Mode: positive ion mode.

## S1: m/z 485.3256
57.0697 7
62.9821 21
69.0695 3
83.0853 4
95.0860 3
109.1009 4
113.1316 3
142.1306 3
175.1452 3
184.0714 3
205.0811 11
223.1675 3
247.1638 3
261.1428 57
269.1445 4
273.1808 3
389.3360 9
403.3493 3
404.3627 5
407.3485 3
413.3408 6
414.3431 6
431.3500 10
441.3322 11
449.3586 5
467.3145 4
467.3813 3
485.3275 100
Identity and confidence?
Tentative composition C30H45O5+.

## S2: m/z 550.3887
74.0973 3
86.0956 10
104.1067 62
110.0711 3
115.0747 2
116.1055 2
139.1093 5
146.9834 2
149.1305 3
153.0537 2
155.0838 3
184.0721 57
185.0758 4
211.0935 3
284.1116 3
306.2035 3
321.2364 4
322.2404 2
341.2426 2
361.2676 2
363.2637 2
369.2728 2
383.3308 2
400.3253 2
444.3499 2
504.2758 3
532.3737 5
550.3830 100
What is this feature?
Likely formula C28H56NO7P ([M+H]+, ion C28H57NO7P+). Estimated probability 0.77.
Annotated peaks: 550.3830 = C28H57NO7P+ precursor; 532.3737 = C28H55NO6P+ (loss of H2O); 184.0721 = C5H15NO4P+; 155.0838 = C5H16O3P+; 104.1067 = C5H14NO+; 86.0956 = C5H12N+; 74.0973 = C4H12N+

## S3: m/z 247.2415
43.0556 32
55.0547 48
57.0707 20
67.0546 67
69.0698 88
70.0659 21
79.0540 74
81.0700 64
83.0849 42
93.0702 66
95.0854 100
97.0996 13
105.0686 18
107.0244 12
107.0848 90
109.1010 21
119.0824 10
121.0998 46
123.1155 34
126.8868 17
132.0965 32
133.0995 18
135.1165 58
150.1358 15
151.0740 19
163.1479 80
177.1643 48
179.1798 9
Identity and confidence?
Fragments with one fitting formula: 163.1479 C12H19+, 135.1165 C10H15+, 109.1010 C8H13+, 95.0854 C7H11+, 93.0702 C7H9+, 83.0849 C6H11+, 81.0700 C6H9+, 79.0540 C6H7+, 69.0698 C5H9+, 67.0546 C5H7+, 57.0707 C4H9+, 55.0547 C4H7+.

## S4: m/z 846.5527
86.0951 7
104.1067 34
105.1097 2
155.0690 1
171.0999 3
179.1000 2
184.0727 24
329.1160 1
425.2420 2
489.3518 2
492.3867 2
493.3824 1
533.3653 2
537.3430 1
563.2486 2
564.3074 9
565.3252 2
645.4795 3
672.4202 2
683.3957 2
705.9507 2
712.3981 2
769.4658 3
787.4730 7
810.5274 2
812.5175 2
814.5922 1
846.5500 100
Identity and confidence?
Tentative composition C44H81NO12P+. Estimated probability 0.57.
Structure candidates for C44H80NO12P [M+H]+, most likely first: CCCCCCCCCCCCCCCC(=O)OCC(COP(=O)([O-])OCC[N+](C)(C)C)OC(=O)CCCC=CCC1C2CC(OO2)C1C=CC(CCCCC)OO, p=0.09; CCC=CCC(O)C=CC1OC(O)CC(O)C1CC=CCCCC(=O)OC(COC(=O)CCCCCCCCCCCCCCC)COP(=O)([O-])OCC[N+](C)(C)C, p=0.06; other, p=0.85
Annotated peaks: 846.5500 = C44H81NO12P+ precursor; 810.5274 = C44H77NO10P+ (loss of 2 H2O); 787.4730 = C41H72O12P+ (loss of C3H9N); 769.4658 = C41H70O11P+ (loss of C3H11NO); 672.4202 = C35H63NO9P+ (loss of C9H18O3); 564.3074 = C27H49O10P+•; 537.3430 = C30H49O8+; 533.3653 = C28H53O9+; 493.3824 = C30H54O3P+; 492.3867 = C26H54NO7+; 489.3518 = C30H50O3P+; 425.2420 = C23H38O5P+; 184.0727 = C5H15NO4P+; 104.1067 = C5H14NO+; 86.0951 = C5H12N+

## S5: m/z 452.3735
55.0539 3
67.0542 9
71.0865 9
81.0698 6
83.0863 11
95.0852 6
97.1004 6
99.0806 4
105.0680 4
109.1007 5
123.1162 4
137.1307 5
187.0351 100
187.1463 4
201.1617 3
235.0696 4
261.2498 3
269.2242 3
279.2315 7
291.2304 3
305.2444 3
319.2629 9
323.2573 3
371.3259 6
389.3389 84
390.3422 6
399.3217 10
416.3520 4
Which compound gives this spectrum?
Fragments with one fitting formula: 97.1004 C7H13+, 95.0852 C7H11+, 83.0863 C6H11+, 81.0698 C6H9+, 71.0865 C5H11+, 67.0542 C5H7+.

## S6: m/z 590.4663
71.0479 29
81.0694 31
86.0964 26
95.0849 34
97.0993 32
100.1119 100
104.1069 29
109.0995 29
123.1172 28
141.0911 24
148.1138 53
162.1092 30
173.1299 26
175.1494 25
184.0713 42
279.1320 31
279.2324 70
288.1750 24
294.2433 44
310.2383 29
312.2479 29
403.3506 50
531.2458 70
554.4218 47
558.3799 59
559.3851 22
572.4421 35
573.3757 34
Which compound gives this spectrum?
Fragments with one fitting formula: 123.1172 C9H15+, 104.1069 C5H14NO+, 100.1119 C6H14N+, 95.0849 C7H11+, 86.0964 C5H12N+, 81.0694 C6H9+. Often a marker: 104.1069 (choline); isomers are possible.

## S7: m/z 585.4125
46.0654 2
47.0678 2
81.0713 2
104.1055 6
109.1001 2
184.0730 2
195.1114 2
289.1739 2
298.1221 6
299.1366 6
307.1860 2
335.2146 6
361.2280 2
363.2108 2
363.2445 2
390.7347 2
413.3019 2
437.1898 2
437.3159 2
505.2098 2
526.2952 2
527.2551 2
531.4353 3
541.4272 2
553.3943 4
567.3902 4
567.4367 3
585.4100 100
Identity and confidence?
Fragments with one fitting formula: 46.0654 C2H8N+.

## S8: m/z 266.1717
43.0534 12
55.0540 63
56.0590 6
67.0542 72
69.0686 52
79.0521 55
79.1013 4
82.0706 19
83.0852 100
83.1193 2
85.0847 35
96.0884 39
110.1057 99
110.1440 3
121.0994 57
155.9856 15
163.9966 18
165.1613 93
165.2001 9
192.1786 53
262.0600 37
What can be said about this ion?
Fragments with one fitting formula: 83.0852 C6H11+, 69.0686 C5H9+, 67.0542 C5H7+, 55.0540 C4H7+, 43.0534 C3H7+.

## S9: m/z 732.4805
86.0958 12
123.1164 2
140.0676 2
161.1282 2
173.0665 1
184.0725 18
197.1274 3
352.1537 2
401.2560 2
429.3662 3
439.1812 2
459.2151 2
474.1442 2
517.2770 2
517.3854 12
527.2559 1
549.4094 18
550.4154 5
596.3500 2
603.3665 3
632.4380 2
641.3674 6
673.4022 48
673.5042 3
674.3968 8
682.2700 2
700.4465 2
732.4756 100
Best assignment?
Losses from the precursor: C3H9N to 673.4022. Fragments with one fitting formula: 86.0958 C5H12N+.

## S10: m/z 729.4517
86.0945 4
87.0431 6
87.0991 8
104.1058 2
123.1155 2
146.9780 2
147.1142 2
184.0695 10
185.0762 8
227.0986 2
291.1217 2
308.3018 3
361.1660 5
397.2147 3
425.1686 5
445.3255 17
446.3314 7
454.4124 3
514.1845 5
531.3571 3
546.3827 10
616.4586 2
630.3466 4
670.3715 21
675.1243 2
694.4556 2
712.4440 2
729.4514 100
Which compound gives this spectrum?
Fragments with one fitting formula: 104.1058 C5H14NO+, 87.0431 C4H7O2+.

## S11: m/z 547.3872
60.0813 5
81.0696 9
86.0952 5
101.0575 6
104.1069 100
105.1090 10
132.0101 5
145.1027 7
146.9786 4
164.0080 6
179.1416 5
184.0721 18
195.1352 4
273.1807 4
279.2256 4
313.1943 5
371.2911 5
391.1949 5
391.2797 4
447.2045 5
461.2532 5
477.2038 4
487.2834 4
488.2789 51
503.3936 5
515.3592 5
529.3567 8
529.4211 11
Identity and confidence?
Fragments with one fitting formula: 104.1069 C5H14NO+, 81.0696 C6H9+. Often a marker: 104.1069 (choline); isomers are possible.

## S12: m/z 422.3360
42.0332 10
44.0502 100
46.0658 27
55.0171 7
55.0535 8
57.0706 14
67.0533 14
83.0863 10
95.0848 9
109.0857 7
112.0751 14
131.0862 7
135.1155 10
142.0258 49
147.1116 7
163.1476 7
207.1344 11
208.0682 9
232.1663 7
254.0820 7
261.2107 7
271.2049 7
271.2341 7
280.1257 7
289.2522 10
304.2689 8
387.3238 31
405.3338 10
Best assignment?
Fragments with one fitting formula: 163.1476 C12H19+, 147.1116 C6H15N2O2+, 131.0862 C10H11+, 83.0863 C6H11+, 57.0706 C4H9+, 55.0535 C4H7+, 55.0171 C3H3O+, 46.0658 C2H8N+, 44.0502 C2H6N+, 42.0332 C2H4N+.

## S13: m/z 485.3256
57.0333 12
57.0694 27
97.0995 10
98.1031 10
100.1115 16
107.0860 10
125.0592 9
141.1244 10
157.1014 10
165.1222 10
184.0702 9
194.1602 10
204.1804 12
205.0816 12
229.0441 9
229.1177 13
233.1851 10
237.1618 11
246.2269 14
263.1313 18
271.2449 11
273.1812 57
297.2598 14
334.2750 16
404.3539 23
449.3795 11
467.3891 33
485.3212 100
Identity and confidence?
Fragments with one fitting formula: 165.1222 C6H17N2O3+, 157.1014 C12H13+, 107.0860 C8H11+, 100.1115 C6H14N+, 57.0694 C4H9+, 57.0333 C3H5O+.

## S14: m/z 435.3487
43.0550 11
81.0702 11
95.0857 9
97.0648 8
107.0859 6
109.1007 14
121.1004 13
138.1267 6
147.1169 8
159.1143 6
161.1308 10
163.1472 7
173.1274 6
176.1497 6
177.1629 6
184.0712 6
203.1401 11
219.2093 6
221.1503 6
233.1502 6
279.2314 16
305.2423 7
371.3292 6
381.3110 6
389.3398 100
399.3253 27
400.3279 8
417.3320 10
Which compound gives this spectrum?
Tentative composition C27H47O4+. Estimated probability 0.56.
Annotated peaks: 399.3253 = C27H43O2+ (loss of 2 H2O); 389.3398 = C26H45O2+ (loss of CH2O2); 371.3292 = C26H43O+ (loss of CH2O2 + H2O); 279.2314 = C18H31O2+ (loss of C9H16O2); 219.2093 = C16H27+; 177.1629 = C13H21+; 163.1472 = C12H19+; 147.1169 = C11H15+; 121.1004 = C9H13+; 109.1007 = C8H13+; 107.0859 = C8H11+; 97.0648 = C6H9O+; 95.0857 = C7H11+; 81.0702 = C6H9+; 43.0550 = C3H7+

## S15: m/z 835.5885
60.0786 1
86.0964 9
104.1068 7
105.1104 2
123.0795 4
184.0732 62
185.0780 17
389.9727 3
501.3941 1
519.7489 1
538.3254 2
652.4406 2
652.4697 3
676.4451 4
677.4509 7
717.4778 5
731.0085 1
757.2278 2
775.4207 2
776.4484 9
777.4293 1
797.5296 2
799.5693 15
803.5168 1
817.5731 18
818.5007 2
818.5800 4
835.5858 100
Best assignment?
Losses from the precursor: H2O to 817.5731, 2 H2O to 799.5693. Fragments with one fitting formula: 104.1068 C5H14NO+, 86.0964 C5H12N+.

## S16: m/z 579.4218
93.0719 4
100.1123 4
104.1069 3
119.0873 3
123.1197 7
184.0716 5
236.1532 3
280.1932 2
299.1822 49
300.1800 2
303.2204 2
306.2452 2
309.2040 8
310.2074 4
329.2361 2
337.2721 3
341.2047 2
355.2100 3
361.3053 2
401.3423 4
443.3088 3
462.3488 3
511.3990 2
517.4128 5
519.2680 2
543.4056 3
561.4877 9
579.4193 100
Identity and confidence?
Fragments with one fitting formula: 104.1069 C5H14NO+, 100.1123 C6H14N+.

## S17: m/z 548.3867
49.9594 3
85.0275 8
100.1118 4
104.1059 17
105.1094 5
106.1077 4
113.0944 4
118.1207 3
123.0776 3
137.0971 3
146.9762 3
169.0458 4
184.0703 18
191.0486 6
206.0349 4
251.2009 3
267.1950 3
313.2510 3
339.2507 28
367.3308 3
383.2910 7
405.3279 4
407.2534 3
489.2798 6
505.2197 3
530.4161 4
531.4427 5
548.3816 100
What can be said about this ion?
Fragments with one fitting formula: 137.0971 C9H13O+, 104.1059 C5H14NO+, 100.1118 C6H14N+. Often a marker: 104.1059 (choline); isomers are possible.

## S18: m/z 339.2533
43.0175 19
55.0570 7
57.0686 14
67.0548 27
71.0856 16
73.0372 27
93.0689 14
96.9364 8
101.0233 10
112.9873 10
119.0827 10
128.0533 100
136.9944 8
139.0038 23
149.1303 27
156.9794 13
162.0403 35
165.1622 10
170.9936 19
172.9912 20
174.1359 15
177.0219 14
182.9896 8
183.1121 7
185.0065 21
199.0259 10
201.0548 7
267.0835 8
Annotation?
Fragments with one fitting formula: 101.0233 C4H5O3+, 71.0856 C5H11+, 67.0548 C5H7+, 57.0686 C4H9+, 43.0175 C2H3O+.

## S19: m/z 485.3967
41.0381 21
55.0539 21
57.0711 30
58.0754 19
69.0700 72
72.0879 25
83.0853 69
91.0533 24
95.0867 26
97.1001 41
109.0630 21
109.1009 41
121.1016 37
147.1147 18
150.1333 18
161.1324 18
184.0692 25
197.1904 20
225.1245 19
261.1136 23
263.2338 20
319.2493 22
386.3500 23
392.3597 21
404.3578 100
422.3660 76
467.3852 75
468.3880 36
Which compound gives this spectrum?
Losses from the precursor: H2O to 467.3852. Fragments with one fitting formula: 161.1324 C12H17+, 121.1016 C9H13+, 109.1009 C8H13+, 97.1001 C7H13+, 83.0853 C6H11+, 69.0700 C5H9+, 55.0539 C4H7+, 41.0381 C3H5+.

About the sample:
Species: Homo sapiens
Instrument: 6545 Q-TOF LC/MS
Study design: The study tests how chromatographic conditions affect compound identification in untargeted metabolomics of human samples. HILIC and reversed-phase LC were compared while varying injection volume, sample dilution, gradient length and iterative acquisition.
Data set: Metabolomics Workbench ST001753 - GNPS Modifying Chromatography Conditions for Improved Unknown Feature Identification in Untargeted Metabolomics
Accession: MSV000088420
